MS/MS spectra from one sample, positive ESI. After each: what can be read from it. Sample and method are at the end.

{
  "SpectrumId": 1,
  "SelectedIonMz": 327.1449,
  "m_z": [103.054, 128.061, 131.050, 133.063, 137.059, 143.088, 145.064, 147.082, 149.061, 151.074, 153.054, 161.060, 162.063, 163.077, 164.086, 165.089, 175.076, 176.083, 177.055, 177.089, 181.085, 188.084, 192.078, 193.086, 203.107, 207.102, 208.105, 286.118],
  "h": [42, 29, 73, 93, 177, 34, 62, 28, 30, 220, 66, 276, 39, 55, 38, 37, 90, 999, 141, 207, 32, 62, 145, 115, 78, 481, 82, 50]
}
Likely calcium adduct ion: CaC13H28O5Na+. Observed at 5.2 min.

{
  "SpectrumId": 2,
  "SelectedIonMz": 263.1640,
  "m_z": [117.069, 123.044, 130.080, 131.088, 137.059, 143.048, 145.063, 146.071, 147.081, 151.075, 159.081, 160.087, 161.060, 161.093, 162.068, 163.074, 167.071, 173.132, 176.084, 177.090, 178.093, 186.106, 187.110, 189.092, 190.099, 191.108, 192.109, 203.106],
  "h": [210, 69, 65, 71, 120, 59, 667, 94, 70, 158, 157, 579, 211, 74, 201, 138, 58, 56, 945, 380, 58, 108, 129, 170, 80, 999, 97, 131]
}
Ion formula C16H23O3+; adduct and structure open. Observed at 5.3 min.
Peak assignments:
203.106 C13H15O2+ (C3H8O lost)
177.090 C11H13O2+ (C5H10O lost)
176.084 C11H12O2+•
173.132 C13H17+ (C3H6O3 lost)
163.074 C10H11O2+
162.068 C10H10O2+•
161.060 C10H9O2+
160.087 C11H12O+•
159.081 C11H11O+
151.075 C9H11O2+
143.048 C10H7O+
123.044 C7H7O2+
117.069 C9H9+

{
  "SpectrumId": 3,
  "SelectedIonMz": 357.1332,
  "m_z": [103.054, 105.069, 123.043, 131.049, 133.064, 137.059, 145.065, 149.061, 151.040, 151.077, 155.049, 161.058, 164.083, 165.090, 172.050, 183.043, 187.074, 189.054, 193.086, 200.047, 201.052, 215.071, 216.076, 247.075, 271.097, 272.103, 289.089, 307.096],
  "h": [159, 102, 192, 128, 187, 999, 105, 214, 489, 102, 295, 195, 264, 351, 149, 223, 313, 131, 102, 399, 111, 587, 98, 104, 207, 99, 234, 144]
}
Ion C20H21O6+, likely [M+H]+ of C20H20O6; structure open. Observed at 5.4 min.
Peak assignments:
307.096 C19H15O4+ (CH6O2 lost)
271.097 C16H15O4+ (C4H6O2 lost)
247.075 C17H11O2+
200.047 C12H8O3+•
193.086 C11H13O3+
189.054 C11H9O3+
187.074 C12H11O2+
183.043 C12H7O2+
164.083 C10H12O2+•
155.049 C11H7O+
151.040 C8H7O3+
145.065 C10H9O+
133.064 C9H9O+
131.049 C9H7O+
103.054 C8H7+
Candidates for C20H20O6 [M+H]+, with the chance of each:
Balanophonin, COc1cc(C2Oc3c(OC)cc(C=CC=O)cc3C2CO)ccc1O, p=12%
COc1cc(C2c3cc(O)c(OC)cc3C=C(C=O)C2CO)ccc1O, p=9%
COc1cc(C2Oc3c(OC)cc(C=CC(=O)O)cc3C2C)ccc1O (in silico), p=6%
Vitedoin a, COc1cc(C2c3c(ccc(O)c3OC)C=C(C=O)C2CO)ccc1O, p=5%
something else, p=68%

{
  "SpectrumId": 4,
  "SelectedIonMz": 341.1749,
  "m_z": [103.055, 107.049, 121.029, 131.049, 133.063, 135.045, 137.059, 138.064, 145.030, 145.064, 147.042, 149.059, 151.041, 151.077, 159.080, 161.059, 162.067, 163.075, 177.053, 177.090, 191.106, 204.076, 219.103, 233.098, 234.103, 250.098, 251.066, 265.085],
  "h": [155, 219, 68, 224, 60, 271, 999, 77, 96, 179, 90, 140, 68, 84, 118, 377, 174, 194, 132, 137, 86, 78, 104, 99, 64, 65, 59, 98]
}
Ion C21H25O4+, likely [M+H]+ of C21H24O4; structure open. Observed at 5.4 min.
Peak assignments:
191.106 C12H15O2+
163.075 C10H11O2+
162.067 C10H10O2+•
161.059 C10H9O2+
159.080 C11H11O+
149.059 C9H9O2+
145.064 C10H9O+
131.049 C9H7O+
121.029 C7H5O2+
107.049 C7H7O+
103.055 C8H7+
Candidates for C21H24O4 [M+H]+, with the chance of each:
COc1ccc(C2COc3c(ccc(O)c3CC=C(C)C)C2)c(O)c1, p=14%
COc1ccc(C2CCc3ccc(O)c(CC=C(C)C)c3O2)c(O)c1, p=14%
Millinol B, C=CC(C)(C)c1cc2c(cc1O)OCC(c1ccc(O)cc1OC)C2, p=11%
C=CC(C)(C)c1cc2c(cc1O)OCC(c1ccc(OC)cc1O)C2, p=4%
COc1ccc(C2COc3cc(O)c(CC=C(C)C)cc3C2)c(O)c1, p=3%
something else, p=54%

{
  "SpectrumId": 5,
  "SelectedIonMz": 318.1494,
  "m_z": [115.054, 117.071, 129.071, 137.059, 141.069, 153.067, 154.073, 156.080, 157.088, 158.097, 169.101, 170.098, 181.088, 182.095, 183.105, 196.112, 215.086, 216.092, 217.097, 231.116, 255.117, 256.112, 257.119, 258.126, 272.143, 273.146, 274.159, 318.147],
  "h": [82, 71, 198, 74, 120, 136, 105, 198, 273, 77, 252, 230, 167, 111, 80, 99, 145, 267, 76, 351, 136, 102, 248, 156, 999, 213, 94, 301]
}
Best ion formula, uncertain: C21H20NO2+. Observed at 5.4 min.
Peak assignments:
318.147 precursor
274.159 C20H20N+ (CO2 lost)
272.143 C20H18N+ (CH2O2 lost)
257.119 C19H15N+•
256.112 C19H14N+ (C2H6O2 lost)
255.117 C20H15+ (CH5NO2 lost)
231.116 C18H15+ (C3H5NO2 lost)
216.092 C17H12+•
215.086 C17H11+
196.112 C14H14N+
181.088 C13H11N+•
169.101 C13H13+
158.097 C11H12N+
157.088 C11H11N+•
156.080 C11H10N+
129.071 C10H9+
117.071 C9H9+
115.054 C9H7+

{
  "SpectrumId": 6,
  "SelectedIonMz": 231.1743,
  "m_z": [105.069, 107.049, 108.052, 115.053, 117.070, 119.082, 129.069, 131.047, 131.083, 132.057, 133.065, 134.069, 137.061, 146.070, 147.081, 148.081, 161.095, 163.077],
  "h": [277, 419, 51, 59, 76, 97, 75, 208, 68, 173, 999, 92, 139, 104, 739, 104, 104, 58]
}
Best ion formula, uncertain: C16H23O+. This spectrum alone may not be enough to confirm it. Observed at 5.4 min.
Peak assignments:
147.081 C10H11O+ (C6H12 lost)
133.065 C9H9O+ (C7H14 lost)
132.057 C9H8O+•
117.070 C9H9+
115.053 C9H7+
107.049 C7H7O+
105.069 C8H9+

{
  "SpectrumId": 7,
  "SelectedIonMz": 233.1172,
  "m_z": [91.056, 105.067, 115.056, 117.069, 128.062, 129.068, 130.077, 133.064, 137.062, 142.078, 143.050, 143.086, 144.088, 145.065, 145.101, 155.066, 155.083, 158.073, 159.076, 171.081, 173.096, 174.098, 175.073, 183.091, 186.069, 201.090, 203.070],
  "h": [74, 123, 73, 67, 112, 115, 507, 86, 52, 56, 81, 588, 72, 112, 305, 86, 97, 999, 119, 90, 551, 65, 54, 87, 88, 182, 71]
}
Tentatively Dihydrokavain, COC1=CC(=O)OC(CCc2ccccc2)C1 or a related isomer (C14H16O3, [M+H]+). Likely class: Kavalactones. A better scan would help confirm this. Observed at 5.6 min.
Peak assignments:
203.070 C12H11O3+ (C2H6 lost)
173.096 C12H13O+ (C2H4O2 lost)
171.081 C12H11O+ (C2H6O2 lost)
158.073 C11H10O+•
145.101 C11H13+ (C3H4O3 lost)
145.065 C10H9O+ (C4H8O2 lost)
143.086 C11H11+ (C3H6O3 lost)
133.064 C9H9O+
128.062 C10H8+•
Candidates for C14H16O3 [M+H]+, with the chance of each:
Dihydrokavain, COC1=CC(=O)OC(CCc2ccccc2)C1, p=41%
4-methoxy-5-methyl-5-(2-phenylethyl)furan-2-one, COC1=CC(=O)OC1(C)CCc1ccccc1, p=9%
3-methoxy-2-(3-phenylpropyl)-2H-furan-5-one, COC1=CC(=O)OC1CCCc1ccccc1, p=6%
something else, p=44%

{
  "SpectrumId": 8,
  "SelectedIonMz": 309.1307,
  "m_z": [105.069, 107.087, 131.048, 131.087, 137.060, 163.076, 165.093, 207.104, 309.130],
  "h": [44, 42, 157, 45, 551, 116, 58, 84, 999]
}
Tentatively C=C(C)C(=O)OCCOCCOCCOC(=O)C(=C)C (C14H22O6, [M+Na]+). Another ion of the same compound would help confirm this. Observed at 5.6 min.
Peak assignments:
309.130 precursor
131.048 C7H8NaO+
105.069 C8H9+

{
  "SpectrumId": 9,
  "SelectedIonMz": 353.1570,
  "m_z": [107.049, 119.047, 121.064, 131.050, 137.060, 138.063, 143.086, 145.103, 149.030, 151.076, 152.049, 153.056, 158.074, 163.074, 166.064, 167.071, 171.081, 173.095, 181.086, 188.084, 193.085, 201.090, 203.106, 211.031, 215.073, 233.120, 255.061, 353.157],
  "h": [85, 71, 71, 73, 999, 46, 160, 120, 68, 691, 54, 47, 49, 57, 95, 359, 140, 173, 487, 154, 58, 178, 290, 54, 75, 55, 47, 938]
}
Low-mass fragments fit 167.071 C9H11O3+, 143.086 C11H11+, 107.049 C7H7O+. Observed at 5.7 min.

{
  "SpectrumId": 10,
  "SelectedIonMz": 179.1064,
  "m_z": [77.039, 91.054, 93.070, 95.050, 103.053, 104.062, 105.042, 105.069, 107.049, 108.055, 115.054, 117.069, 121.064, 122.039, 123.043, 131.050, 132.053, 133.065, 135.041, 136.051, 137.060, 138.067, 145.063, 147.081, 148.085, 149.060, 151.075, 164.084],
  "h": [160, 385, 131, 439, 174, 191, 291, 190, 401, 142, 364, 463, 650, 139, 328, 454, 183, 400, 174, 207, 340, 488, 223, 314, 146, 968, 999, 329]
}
Ion C11H15O2+, likely [M+H]+ of C11H14O2; structure open. Observed at 5.9 min.
Peak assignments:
164.084 C10H12O2+•
151.075 C9H11O2+ (C2H4 lost)
149.060 C9H9O2+ (C2H6 lost)
138.067 C8H10O2+•
136.051 C8H8O2+•
133.065 C9H9O+ (C2H6O lost)
131.050 C9H7O+ (C2H8O lost)
123.043 C7H7O2+ (C4H8 lost)
121.064 C8H9O+ (C3H6O lost)
117.069 C9H9+ (C2H6O2 lost)
115.054 C9H7+ (C2H8O2 lost)
107.049 C7H7O+ (C4H8O lost)
105.069 C8H9+ (C3H6O2 lost)
104.062 C8H8+•
103.053 C8H7+ (C3H8O2 lost)
95.050 C6H7O+ (C5H8O lost)
93.070 C7H9+ (C4H6O2 lost)
91.054 C7H7+ (C4H8O2 lost)
77.039 C6H5+
Candidates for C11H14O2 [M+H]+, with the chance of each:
Methyl isoeugenol, CC=Cc1ccc(OC)c(OC)c1, p=27%
something else, p=73%

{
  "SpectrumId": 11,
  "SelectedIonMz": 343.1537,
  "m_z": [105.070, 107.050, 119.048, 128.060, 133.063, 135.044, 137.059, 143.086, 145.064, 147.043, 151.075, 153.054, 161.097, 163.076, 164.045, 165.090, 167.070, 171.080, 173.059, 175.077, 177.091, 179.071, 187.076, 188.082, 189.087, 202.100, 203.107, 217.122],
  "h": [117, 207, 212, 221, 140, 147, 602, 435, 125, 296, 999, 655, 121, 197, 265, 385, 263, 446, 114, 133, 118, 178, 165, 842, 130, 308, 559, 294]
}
Tentatively Obovatifol, CC=Cc1cc(OC)c2c(c1)C(C)C(c1cc(O)c(O)c(OC)c1)O2 or a related isomer (C20H22O5, [M+H]+). Likely class: 2-arylbenzofuran flavonoids. Observed at 6.3 min.
Peak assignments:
217.122 C14H17O2+
203.107 C13H15O2+
188.082 C12H12O2+•
187.076 C12H11O2+
179.071 C10H11O3+
177.091 C11H13O2+
173.059 C11H9O2+
171.080 C12H11O+
167.070 C9H11O3+
165.090 C10H13O2+
163.076 C10H11O2+
161.097 C11H13O+
153.054 C8H9O3+
151.075 C9H11O2+
145.064 C10H9O+
143.086 C11H11+
135.044 C8H7O2+
119.048 C8H7O+
107.050 C7H7O+
105.070 C8H9+

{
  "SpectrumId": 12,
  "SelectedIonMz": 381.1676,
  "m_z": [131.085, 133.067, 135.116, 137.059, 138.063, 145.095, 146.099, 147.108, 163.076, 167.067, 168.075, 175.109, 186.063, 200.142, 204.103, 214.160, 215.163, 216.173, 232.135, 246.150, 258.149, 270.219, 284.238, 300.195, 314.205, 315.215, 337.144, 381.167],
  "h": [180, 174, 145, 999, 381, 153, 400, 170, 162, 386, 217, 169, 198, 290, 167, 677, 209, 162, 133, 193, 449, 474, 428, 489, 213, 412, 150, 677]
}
Ion C21H26NaO5+, likely [M+Na]+ of C21H26O5; structure open. Much of the strong signal is not assigned to this ion. Observed at 6.4 min.

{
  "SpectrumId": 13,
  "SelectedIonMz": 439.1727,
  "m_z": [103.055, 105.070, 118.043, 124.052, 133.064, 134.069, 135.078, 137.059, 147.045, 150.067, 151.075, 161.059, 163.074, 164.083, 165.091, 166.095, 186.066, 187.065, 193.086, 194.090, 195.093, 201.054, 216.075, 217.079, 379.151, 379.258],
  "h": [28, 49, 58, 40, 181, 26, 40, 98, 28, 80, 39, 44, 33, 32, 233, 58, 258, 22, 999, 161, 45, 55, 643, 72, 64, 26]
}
Tentatively C=CCc1cc(OC)c(OC(C)C(OC(C)=O)c2ccc(O)c(OC)c2)c(OC)c1 or a related isomer (C23H28O7, [M+Na]+). Observed at 6.5 min.
Peak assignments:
379.151 C21H24NaO5+ (C2H4O2 lost)
216.075 C11H13NaO3+•
201.054 C12H9O3+
193.086 C11H13O3+
186.066 C10H11NaO2+•
165.091 C10H13O2+
161.059 C10H9O2+
135.078 C7H12NaO+
133.064 C9H9O+
105.070 C8H9+
Candidates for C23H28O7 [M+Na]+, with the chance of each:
C=CCc1cc(OC)c(OC(C)C(OC(C)=O)c2ccc(O)c(OC)c2)c(OC)c1, p=36%
something else, p=64%

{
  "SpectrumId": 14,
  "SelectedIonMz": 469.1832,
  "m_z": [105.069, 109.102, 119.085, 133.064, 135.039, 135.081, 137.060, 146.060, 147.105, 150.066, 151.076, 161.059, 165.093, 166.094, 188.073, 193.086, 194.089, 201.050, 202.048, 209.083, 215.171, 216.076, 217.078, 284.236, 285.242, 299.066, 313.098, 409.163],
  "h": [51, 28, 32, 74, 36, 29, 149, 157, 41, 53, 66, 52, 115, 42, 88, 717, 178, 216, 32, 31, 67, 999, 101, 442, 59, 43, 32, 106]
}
Mass differences fit C2H4O2 to 409.163. Observed at 6.5 min.

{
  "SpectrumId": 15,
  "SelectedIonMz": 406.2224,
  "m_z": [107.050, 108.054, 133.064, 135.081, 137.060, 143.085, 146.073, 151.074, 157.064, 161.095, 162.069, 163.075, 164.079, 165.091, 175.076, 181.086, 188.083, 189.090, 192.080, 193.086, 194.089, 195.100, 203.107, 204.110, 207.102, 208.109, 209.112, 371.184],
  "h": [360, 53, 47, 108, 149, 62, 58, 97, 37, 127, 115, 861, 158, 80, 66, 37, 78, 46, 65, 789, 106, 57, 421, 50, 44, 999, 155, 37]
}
Tentatively C=CCc1ccc(OC(C)C(O)c2cc(OC)c(OC)c(OC)c2)c(OC)c1 (C22H28O6, [M+NH4]+). Observed at 6.5 min.
Peak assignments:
208.109 C12H16O3+•
207.102 C12H15O3+
203.107 C13H15O2+
193.086 C11H13O3+
192.080 C14H10N+
189.090 C12H13O2+
175.076 C11H11O2+
165.091 C10H13O2+
163.075 C10H11O2+
161.095 C11H13O+
143.085 C11H11+
135.081 C9H11O+
133.064 C9H9O+
107.050 C7H7O+
Candidates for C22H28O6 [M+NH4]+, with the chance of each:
C=CCc1ccc(OC(C)C(O)c2cc(OC)c(OC)c(OC)c2)c(OC)c1, p=55%
something else, p=45%

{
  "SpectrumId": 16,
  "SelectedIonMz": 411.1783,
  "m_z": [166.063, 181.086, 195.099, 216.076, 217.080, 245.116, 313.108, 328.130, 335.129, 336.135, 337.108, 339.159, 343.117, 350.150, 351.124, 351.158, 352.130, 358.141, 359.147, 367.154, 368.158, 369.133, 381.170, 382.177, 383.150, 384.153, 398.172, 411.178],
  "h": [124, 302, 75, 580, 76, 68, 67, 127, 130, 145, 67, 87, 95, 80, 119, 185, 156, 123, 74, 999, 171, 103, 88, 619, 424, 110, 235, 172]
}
Ion formula C22H28NaO6+; adduct and structure open. A better scan would help confirm this. Observed at 6.6 min.

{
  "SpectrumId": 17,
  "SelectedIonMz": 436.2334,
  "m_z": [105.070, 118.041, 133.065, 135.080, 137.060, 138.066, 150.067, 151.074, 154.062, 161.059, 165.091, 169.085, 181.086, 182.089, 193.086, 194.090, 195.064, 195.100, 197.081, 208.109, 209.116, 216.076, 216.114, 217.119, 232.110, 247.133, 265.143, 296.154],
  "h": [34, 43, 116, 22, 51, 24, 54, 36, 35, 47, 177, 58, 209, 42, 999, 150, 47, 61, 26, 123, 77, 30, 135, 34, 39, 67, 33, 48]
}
Tentatively C=CCc1cc(OC)c(OC(C)C(O)c2cc(OC)c(OC)c(OC)c2)c(OC)c1 (C23H30O7, [M+NH4]+). Observed at 6.7 min.
Peak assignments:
247.133 C15H19O3+
216.114 C14H16O2+•
208.109 C12H16O3+•
195.064 C10H11O4+
193.086 C11H13O3+
181.086 C10H13O3+
169.085 C9H13O3+
165.091 C10H13O2+
161.059 C10H9O2+
133.065 C9H9O+
Candidates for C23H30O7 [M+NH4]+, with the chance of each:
C=CCc1cc(OC)c(OC(C)C(O)c2cc(OC)c(OC)c(OC)c2)c(OC)c1, p=67%
something else, p=33%

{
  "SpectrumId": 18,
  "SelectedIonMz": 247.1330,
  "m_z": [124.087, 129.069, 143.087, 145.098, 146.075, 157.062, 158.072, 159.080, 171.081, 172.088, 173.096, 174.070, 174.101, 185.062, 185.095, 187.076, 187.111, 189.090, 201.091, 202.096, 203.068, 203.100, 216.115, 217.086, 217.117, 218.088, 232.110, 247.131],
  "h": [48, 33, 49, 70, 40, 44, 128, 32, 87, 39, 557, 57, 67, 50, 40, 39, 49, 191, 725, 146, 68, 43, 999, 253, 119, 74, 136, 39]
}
Ion C15H19O3+, likely [M+H]+ of C15H18O3; structure open. Likely class: Naphthalenes. Observed at 6.8 min.
Peak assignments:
247.131 precursor
232.110 C14H16O3+•
217.086 C13H13O3+ (C2H6 lost)
216.115 C14H16O2+•
201.091 C13H13O2+ (C2H6O lost)
187.111 C13H15O+ (C2H4O2 lost)
173.096 C12H13O+ (C3H6O2 lost)
171.081 C12H11O+ (C3H8O2 lost)
158.072 C11H10O+•

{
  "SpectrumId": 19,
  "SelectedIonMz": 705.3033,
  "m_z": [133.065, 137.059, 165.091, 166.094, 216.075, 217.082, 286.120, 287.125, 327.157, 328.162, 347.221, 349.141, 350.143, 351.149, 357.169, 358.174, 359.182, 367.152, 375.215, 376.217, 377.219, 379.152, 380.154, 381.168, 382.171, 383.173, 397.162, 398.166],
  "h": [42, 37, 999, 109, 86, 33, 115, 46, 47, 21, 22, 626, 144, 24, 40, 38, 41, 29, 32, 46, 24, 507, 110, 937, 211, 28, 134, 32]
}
Tentative formulas, best first: C39H49N2O6S2+ (96% of fragment height). The first would be C39H48N2O6S2 as [M+H]+. Under C39H49N2O6S2+: fragment formulas: 381.168 C27H25S+, 379.152 C27H23S+, 349.141 C14H25N2O6S+, 327.157 C12H27N2O6S+, 165.091 C10H13O2+, 133.065 C9H9O+. Observed at 6.8 min.

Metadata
Source given for the study: food metagenome
MS platform: maXis
Method: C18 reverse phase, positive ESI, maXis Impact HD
Extract: ethanol-water
Material: food
Data set: GFOP - Food - Plate1-26;28
Tags: Food, Global FoodOmics, GFOP, Beverage
